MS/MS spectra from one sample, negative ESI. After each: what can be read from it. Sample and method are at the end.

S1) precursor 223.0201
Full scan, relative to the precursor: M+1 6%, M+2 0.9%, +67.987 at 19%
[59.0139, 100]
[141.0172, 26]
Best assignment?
Reads as salt cluster ion (C6H9O6Na2-). RT = 9.1 min CE 77.

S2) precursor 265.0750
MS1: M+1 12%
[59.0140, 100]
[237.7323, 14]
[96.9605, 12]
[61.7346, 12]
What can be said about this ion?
C10H17O6S-; most likely C10H18O6S as [M-H]-. No structure assigned. This scan alone may not settle the call. RT = 9.1 min CE 77.
Assigned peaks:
  m/z 59.0140 C2H3O2-
  m/z 96.9605 HO4S- loss of C10H16O2

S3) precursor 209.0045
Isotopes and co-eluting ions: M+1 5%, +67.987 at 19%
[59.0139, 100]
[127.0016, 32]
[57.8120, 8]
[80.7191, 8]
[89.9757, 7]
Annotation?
Reads as salt cluster ion (C5H7O6Na2-). This scan alone may not settle the call. RT = 9.1 min CE 77.

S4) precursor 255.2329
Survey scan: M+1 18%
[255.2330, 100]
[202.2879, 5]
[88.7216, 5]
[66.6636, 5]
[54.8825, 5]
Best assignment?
Tentative composition C16H31O2-. This scan alone may not settle the call. RT = 9.1 min CE 77.

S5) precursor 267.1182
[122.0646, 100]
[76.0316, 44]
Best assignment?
Tentative formulas, best first: C13H19N2O2S-, score 0.10. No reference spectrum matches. RT = 9.1 min CE 77.

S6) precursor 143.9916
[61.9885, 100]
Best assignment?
Reads as salt cluster ion (C2H3NO5Na-). RT = 9.1 min CE 77.

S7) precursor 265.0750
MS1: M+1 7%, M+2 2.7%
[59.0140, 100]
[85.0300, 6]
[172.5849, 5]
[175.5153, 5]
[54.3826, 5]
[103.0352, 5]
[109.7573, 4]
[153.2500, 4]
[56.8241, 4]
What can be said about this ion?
Tentative composition C10H17O6S-. RT = 9.2 min CE 77.
Assigned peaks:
  m/z 59.0140 C2H3O2-
  m/z 85.0300 C4H5O2- loss of C6H12O4S

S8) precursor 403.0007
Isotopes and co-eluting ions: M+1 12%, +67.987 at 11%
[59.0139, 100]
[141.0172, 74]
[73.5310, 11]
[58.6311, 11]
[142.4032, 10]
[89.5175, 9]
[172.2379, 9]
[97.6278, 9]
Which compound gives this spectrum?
Reads as salt cluster ion (C8H15O12PNa3-). RT = 9.2 min CE 77.

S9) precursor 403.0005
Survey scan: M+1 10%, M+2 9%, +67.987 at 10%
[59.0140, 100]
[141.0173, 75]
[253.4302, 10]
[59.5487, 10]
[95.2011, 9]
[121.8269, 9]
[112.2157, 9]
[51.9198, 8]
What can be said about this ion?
Reads as salt cluster ion (C10H15O10Na3K-). This scan alone may not settle the call. RT = 9.1 min CE 77.

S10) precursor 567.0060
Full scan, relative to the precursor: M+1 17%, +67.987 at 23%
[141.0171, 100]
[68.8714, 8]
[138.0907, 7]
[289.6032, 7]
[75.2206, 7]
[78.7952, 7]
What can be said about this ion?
Reads as salt cluster ion (C12H21O16PNa5-). This scan alone may not settle the call. RT = 9.2 min CE 77.

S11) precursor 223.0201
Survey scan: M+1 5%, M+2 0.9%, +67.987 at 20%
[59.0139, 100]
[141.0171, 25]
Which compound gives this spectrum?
Reads as salt cluster ion (C6H9O6Na2-). RT = 9.1 min CE 77.

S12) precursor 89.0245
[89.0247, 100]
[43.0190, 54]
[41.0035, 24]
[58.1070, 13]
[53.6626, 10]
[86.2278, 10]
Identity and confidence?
Composition C3H5O3-; not identified further. RT = 9.2 min CE 77.
Assigned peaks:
  m/z 41.0035 C2HO- loss of CH4O2
  m/z 43.0190 C2H3O- loss of CH2O2
  m/z 89.0247 C3H5O3- (precursor)

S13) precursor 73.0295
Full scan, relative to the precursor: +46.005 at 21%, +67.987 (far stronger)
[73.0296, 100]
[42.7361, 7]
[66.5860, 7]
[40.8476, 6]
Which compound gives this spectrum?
Tentative composition C3H5O2-. This scan alone may not settle the call. RT = 9.2 min CE 77.

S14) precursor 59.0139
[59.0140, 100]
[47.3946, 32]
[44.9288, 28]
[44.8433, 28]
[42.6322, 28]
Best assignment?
Composition C2H3O2-; not identified further. This scan alone may not settle the call. RT = 9.1 min CE 77.

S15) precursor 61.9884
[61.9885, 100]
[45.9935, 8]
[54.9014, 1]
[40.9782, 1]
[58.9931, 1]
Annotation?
Composition NO3-; not identified further. Possibly formed in the source. RT = 9.2 min CE 77.

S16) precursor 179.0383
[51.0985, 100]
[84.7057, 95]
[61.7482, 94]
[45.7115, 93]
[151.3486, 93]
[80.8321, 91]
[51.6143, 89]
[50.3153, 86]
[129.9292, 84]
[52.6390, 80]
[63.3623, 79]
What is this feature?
Composition C6H11O4S-; not identified further. This scan alone may not settle the call. Much of the strong signal is not assigned to this ion. RT = 9.1 min CE 77.

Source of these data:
Sample origin: Escherichia coli
MS platform: Thermo Orbitrap Exploris 240
Preparation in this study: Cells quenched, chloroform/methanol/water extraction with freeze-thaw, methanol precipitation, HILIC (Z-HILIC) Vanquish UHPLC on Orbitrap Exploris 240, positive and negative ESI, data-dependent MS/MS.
Sample: time: 0 h; treatment: untreated growth control; strain: clinical isolate; material: bacterial cell pellet
Study: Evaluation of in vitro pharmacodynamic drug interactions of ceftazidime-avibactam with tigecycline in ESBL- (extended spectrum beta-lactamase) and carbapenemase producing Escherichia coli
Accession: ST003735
